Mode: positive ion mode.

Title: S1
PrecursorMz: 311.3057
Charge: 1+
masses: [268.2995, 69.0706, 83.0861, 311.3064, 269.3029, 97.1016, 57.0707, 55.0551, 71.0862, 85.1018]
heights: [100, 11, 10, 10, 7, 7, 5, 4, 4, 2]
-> Ion formula C19H39N2O+; adduct and structure open. tR 6.6 min.

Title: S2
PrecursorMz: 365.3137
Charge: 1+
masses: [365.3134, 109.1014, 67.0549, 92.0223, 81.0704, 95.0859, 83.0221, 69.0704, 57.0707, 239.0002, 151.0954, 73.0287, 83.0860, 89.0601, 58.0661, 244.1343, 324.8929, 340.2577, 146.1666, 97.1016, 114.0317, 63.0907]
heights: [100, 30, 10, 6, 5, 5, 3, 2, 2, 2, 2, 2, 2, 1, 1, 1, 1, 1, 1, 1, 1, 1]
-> By mass alone: 109.1014 C8H13+, 95.0859 C7H11+, 83.0860 C6H11+, 81.0704 C6H9+, 73.0287 C3H5O2+, 69.0704 C5H9+, 67.0549 C5H7+. No confident formula. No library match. tR 6.6 min.

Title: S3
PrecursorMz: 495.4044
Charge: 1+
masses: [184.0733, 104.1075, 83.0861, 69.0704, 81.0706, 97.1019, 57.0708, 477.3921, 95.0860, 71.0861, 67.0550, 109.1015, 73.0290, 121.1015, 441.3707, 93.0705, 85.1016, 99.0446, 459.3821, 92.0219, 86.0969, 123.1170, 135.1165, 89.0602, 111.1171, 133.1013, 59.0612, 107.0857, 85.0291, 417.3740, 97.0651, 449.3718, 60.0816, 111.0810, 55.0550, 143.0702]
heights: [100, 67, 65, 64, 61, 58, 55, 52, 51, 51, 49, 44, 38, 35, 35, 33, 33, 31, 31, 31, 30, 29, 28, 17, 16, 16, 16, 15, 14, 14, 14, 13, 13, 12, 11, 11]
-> By mass alone: 133.1013 C10H13+, 123.1170 C9H15+, 121.1015 C9H13+, 111.1171 C8H15+, 111.0810 C7H11O+, 109.1015 C8H13+, 107.0857 C8H11+, 104.1075 C5H14NO+, 99.0446 C5H7O2+, 97.1019 C7H13+, 97.0651 C6H9O+, 95.0860 C7H11+, 93.0705 C7H9+, 89.0602 C4H9O2+, 86.0969 C5H12N+, 85.1016 C6H13+, 85.0291 C4H5O2+, 83.0861 C6H11+, 81.0706 C6H9+, 73.0290 C3H5O2+, 71.0861 C5H11+, 69.0704 C5H9+, 67.0550 C5H7+, 55.0550 C4H7+. Often a marker: 104.1075 (choline), 89.0602 (polyethylene glycol unit); isomers are possible. No confident formula. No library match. tR 6.6 min.

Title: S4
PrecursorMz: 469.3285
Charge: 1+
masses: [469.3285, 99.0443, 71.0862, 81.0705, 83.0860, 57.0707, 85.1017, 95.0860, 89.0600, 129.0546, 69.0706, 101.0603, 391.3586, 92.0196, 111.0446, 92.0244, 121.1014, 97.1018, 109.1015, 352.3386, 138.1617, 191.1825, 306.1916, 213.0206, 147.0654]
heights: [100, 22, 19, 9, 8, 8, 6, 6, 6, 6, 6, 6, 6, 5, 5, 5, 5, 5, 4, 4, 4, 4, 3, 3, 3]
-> Ion formula probably C28H46NaO4+. Another ion of the same compound would help confirm this. (p = 0.58). tR 6.6 min.
Annotated peaks: m/z 469.3285 C28H46NaO4+ precursor | m/z 147.0654 C6H11O4+ | m/z 129.0546 C6H9O3+ | m/z 121.1014 C9H13+ | m/z 111.0446 C6H7O2+ | m/z 109.1015 C8H13+ | m/z 101.0603 C5H9O2+ | m/z 99.0443 C5H7O2+ | m/z 97.1018 C7H13+ | m/z 95.0860 C7H11+ | m/z 85.1017 C6H13+ | m/z 83.0860 C6H11+ | m/z 81.0705 C6H9+ | m/z 71.0862 C5H11+ | m/z 69.0706 C5H9+ | m/z 57.0707 C4H9+

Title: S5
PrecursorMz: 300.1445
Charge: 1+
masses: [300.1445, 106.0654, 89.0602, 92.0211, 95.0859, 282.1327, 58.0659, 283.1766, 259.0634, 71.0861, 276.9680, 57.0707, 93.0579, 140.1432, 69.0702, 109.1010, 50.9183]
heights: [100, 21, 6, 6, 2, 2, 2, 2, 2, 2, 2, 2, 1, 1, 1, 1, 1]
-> Tentative formulas, best first: C14H22NO6+ (score 0.90, explains 51%). The first would be C14H21NO6 as [M+H]+. Assuming C14H22NO6+: assigned ions: 140.1432 C9H18N+, 109.1010 C8H13+, 106.0654 C7H8N+, 95.0859 C7H11+, 89.0602 C4H9O2+, 71.0861 C5H11+, 69.0702 C5H9+, 58.0659 C3H8N+, 57.0707 C4H9+. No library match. tR 6.6 min.

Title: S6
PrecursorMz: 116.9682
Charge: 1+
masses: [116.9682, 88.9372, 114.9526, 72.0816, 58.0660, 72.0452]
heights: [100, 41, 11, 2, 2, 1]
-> Reads as inorganic or metal-containing ion. (p = 0.80). tR 6.7 min.

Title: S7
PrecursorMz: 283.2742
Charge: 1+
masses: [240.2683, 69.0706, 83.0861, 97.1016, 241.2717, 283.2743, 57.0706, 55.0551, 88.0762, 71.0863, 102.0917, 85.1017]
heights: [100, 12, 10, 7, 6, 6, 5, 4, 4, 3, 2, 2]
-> Ion C17H35N2O+, likely [M+H]+ of C17H34N2O; structure open. tR 6.7 min.

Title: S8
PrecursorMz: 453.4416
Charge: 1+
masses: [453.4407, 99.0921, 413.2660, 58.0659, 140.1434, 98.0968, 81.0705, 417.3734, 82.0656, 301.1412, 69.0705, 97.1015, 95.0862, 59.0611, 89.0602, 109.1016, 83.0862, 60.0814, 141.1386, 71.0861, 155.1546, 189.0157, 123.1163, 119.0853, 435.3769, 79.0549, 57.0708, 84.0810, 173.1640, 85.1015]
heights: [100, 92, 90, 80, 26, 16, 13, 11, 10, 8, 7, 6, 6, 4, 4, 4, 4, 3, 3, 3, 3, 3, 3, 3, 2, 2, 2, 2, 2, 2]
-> By mass alone: 140.1434 C9H18N+, 99.0921 C5H11N2+, 98.0968 C6H12N+, 97.1015 C7H13+, 95.0862 C7H11+, 82.0656 C5H8N+, 81.0705 C6H9+, 69.0705 C5H9+. No confident formula. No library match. tR 6.7 min.

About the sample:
Organism: Homo sapiens
Acquired on: Q-Exactive MS
Study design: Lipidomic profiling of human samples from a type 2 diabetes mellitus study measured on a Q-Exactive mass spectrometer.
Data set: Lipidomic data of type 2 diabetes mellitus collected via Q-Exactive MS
